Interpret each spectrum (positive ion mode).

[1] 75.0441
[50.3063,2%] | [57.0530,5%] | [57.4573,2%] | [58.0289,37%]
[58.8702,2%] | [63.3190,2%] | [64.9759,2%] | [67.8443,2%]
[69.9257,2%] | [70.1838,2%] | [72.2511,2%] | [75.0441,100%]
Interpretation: Likely formula C3H6O2 ([M+H]+, ion C3H7O2+). Retention time: 16.1 min.

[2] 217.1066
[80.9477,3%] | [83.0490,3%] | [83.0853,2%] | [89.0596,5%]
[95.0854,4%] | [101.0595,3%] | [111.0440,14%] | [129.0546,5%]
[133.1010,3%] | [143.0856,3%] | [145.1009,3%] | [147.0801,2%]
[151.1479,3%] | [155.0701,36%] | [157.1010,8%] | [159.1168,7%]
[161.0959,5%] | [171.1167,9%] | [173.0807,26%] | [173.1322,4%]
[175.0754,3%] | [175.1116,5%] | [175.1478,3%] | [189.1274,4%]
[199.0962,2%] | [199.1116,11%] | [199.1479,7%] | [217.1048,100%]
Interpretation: Best ion formula, uncertain: C9H14N4NaO+. Retention time: 16.1 min.

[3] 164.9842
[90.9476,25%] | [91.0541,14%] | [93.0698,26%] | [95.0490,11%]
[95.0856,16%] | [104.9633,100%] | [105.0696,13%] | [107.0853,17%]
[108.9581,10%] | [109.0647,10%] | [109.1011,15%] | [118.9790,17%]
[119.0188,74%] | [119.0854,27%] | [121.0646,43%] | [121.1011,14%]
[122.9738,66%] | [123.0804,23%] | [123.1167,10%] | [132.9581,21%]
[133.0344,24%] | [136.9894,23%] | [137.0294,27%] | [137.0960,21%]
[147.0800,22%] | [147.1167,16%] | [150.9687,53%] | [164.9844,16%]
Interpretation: Neutral losses: CO to 136.9894, CH4O to 132.9581, C2H2O to 122.9738, C2H4O2 to 104.9633. No confident formula. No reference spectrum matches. Retention time: 16.1 min.

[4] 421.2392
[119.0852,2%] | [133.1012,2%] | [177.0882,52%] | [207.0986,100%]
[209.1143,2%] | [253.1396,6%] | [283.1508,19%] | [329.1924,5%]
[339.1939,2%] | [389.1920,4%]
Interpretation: [M+H]+ of C16H32N6O7, probably COCOCN(COC)c1nc(N(COC)COC)nc(N(COC)COC)n1. Estimated probability 0.74. Retention time: 16.2 min.
Assigned peaks: m/z 177.0882 C7H9N6+; m/z 253.1396 C9H21N2O6+; m/z 283.1508 C10H23N2O7+; m/z 329.1924 C13H25N6O4+
Ranked candidates for C16H32N6O7 [M+H]+: 0.74 COCOCN(COC)c1nc(N(COC)COC)nc(N(COC)COC)n1; 0.26 not listed

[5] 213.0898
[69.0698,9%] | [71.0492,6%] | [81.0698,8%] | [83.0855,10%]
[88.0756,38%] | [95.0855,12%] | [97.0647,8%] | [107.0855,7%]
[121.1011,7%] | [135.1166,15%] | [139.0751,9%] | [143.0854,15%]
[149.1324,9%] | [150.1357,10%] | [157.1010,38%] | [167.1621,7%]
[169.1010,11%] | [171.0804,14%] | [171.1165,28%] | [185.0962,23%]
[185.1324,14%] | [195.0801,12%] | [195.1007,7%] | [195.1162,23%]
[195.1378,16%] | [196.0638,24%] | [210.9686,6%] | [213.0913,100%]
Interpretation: Best ion formula, uncertain: C14H13O2+. This scan alone may not settle the call. Retention time: 16.2 min.

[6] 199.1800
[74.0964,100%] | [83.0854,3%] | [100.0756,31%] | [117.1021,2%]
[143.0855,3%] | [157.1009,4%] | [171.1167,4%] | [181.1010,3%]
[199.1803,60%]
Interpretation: Tentatively 3-cyclohexyl-1,1-diethylurea, CCN(CC)C(=O)NC1CCCCC1 or a related isomer (C11H22N2O, [M+H]+). Estimated probability 0.50. Retention time: 16.2 min.
Assigned peaks: m/z 74.0964 C4H12N+; m/z 100.0756 C5H10NO+; m/z 199.1803 C11H23N2O+ (precursor)
Ranked candidates for C11H22N2O [M+H]+: 0.28 3-cyclohexyl-1,1-diethylurea, CCN(CC)C(=O)NC1CCCCC1; 0.72 not listed

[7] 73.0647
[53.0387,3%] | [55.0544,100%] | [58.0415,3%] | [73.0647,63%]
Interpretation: Likely formula C4H8O ([M+H]+, ion C4H9O+). Likely class: Organooxygen compounds. Estimated probability 0.95. Retention time: 16.2 min.
Assigned peaks: m/z 55.0544 C4H7+; m/z 73.0647 C4H9O+ (precursor)
Ranked candidates for C4H8O [M+H]+: 0.47 Butanone, CCC(C)=O; 0.11 2-methylpropanal, CC(C)C=O; 0.42 not listed

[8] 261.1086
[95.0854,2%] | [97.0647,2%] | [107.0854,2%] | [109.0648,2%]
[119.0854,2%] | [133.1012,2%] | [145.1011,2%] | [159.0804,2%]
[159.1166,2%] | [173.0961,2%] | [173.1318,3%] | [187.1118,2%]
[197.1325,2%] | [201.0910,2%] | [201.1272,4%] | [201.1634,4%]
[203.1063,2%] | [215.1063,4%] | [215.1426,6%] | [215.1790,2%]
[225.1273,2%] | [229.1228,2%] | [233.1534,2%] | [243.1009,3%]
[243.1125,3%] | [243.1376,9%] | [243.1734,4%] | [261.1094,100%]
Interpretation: Best ion formula, uncertain: C13H18NaO4+. This scan alone may not settle the call. Retention time: 16.2 min.

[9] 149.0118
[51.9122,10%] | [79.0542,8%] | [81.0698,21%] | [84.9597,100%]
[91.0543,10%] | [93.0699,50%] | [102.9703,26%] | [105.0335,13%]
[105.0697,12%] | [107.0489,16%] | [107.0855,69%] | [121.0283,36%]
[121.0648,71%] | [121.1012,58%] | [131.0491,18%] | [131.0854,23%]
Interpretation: Neutral losses: C2H6O to 102.9703. No confident formula. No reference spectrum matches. Retention time: 16.2 min.

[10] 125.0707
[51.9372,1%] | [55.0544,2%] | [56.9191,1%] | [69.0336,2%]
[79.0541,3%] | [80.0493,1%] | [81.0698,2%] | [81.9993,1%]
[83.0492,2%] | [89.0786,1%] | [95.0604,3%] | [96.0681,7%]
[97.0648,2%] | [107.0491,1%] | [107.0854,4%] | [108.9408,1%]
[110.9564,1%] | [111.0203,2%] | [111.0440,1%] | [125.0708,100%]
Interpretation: Likely formula C6H8N2O ([M+H]+, ion C6H9N2O+). Retention time: 16.2 min.

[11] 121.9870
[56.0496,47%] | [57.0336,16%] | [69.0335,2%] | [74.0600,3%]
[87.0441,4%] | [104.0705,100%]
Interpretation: No confident formula. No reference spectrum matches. Retention time: 16.3 min.

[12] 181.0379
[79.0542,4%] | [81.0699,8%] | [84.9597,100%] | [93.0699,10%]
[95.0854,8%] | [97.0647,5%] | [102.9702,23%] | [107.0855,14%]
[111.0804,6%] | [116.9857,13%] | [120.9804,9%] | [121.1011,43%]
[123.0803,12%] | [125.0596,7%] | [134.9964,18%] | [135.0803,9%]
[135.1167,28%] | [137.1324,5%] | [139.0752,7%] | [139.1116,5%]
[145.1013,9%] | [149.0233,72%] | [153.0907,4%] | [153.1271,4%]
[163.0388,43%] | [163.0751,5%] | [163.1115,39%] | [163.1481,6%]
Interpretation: Likely calcium adduct ion: CaC4H13O5+. Estimated probability 0.87. Retention time: 16.3 min.

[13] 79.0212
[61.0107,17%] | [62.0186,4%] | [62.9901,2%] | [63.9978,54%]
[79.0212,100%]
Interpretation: Best structure, with high confidence: Dimethyl sulfoxide, C[S+](C)[O-] (C2H6OS, [M+H]+). Estimated probability 0.90. Retention time: 16.3 min.
Assigned peaks: m/z 61.0107 C2H5S+; m/z 79.0212 C2H7OS+ (precursor)
Ranked candidates for C2H6OS [M+H]+: 0.90 Dimethyl sulfoxide, C[S+](C)[O-]; 0.10 not listed

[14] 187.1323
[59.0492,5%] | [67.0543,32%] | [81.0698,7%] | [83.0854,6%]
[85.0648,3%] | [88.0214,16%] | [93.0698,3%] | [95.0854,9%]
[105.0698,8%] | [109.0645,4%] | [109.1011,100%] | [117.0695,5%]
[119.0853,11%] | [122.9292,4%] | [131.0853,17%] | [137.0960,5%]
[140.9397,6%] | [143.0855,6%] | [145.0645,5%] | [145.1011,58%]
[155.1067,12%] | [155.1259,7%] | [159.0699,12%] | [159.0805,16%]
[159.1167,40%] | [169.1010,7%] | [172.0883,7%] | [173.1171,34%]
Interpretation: Likely formula C10H18O3 ([M+H]+, ion C10H19O3+). Estimated probability 0.89. Retention time: 16.3 min.
Assigned peaks: m/z 59.0492 C3H7O+; m/z 67.0543 C5H7+; m/z 81.0698 C6H9+; m/z 83.0854 C6H11+; m/z 95.0854 C7H11+; m/z 105.0698 C8H9+; m/z 109.1011 C8H13+; m/z 117.0695 C9H9+; m/z 119.0853 C9H11+; m/z 137.0960 C9H13O+; m/z 155.1067 C9H15O2+; m/z 173.1171 C9H17O3+

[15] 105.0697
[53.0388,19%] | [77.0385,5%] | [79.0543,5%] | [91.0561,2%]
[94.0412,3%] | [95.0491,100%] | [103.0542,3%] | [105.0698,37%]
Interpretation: The ion is C8H9+. Retention time: 16.3 min.

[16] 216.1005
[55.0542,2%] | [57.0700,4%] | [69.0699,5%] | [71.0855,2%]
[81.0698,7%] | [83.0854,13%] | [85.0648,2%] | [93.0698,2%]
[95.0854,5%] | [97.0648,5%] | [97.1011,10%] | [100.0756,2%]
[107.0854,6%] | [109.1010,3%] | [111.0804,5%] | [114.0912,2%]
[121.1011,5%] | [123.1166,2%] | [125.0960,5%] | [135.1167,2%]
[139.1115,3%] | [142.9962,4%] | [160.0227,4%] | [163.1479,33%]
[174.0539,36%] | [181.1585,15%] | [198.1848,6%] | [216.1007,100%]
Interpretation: Likely Atrazine, CCN=c1nc(Cl)[nH]c(=NC(C)C)[nH]1 or a close isomer (C8H14ClN5, [M+H]+). Estimated probability 0.80. Retention time: 16.4 min.
Assigned peaks: m/z 55.0542 C4H7+; m/z 57.0700 C4H9+; m/z 69.0699 C5H9+; m/z 71.0855 C5H11+; m/z 174.0539 C5H9ClN5+; m/z 216.1007 C8H15ClN5+ (precursor)
Ranked candidates for C8H14ClN5 [M+H]+: 0.33 Atrazine, CCN=c1nc(Cl)[nH]c(=NC(C)C)[nH]1; 0.67 not listed

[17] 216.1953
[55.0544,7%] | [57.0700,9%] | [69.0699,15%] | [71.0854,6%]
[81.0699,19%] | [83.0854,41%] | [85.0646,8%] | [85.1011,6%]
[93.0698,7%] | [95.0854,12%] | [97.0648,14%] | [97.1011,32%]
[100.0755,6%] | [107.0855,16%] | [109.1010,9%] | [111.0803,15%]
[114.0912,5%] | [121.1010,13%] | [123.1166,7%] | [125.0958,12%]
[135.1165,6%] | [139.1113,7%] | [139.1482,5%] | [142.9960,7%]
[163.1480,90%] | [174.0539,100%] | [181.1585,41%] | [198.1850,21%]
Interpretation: The ion is C12H26NO2+. Estimated probability 1.00. Retention time: 16.4 min.
Assigned peaks: m/z 55.0544 C4H7+; m/z 57.0700 C4H9+; m/z 69.0699 C5H9+; m/z 71.0854 C5H11+; m/z 81.0699 C6H9+; m/z 83.0854 C6H11+; m/z 85.0646 C5H9O+; m/z 85.1011 C6H13+; m/z 93.0698 C7H9+; m/z 95.0854 C7H11+; m/z 97.0648 C6H9O+; m/z 97.1011 C7H13+; m/z 100.0755 C5H10NO+; m/z 107.0855 C8H11+; m/z 109.1010 C8H13+; m/z 111.0803 C7H11O+; m/z 114.0912 C6H12NO+; m/z 121.1010 C9H13+; m/z 123.1166 C9H15+; m/z 135.1165 C10H15+; m/z 139.1113 C9H15O+; m/z 139.1482 C10H19+; m/z 163.1480 C12H19+; m/z 181.1585 C12H21O+; m/z 198.1850 C12H24NO+
Ranked candidates for C12H25NO2 [M+H]+: 0.15 12-hydroxydodecanamide, NC(=O)CCCCCCCCCCCO; 0.07 3-hydroxydodecanamide, CCCCCCCCCC(O)CC(N)=O; 0.78 not listed

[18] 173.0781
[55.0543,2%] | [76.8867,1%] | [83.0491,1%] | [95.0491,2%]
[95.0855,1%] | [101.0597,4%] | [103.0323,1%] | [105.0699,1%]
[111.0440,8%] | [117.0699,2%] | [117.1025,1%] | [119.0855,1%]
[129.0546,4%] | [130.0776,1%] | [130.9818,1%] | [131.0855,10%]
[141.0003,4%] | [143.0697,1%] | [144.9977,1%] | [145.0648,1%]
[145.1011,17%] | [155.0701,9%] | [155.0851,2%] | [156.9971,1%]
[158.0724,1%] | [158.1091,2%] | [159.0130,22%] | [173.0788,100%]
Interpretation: No confident formula. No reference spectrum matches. Retention time: 16.4 min.

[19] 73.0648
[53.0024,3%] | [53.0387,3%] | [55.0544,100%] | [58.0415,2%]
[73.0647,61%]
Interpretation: Likely formula C4H8O ([M+H]+, ion C4H9O+). Estimated probability 0.95. Retention time: 16.4 min.
Assigned peaks: m/z 55.0544 C4H7+; m/z 73.0647 C4H9O+ (precursor)
Ranked candidates for C4H8O [M+H]+: 0.47 Butanone, CCC(C)=O; 0.11 2-methylpropanal, CC(C)C=O; 0.42 not listed

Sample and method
Instrument: Q Exactive HF
Extract: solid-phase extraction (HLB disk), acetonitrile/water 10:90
Material: river surface water
Setting: river, Luxembourg monitoring
Method: LC-HRMS Q Exactive HF, positive mode
Data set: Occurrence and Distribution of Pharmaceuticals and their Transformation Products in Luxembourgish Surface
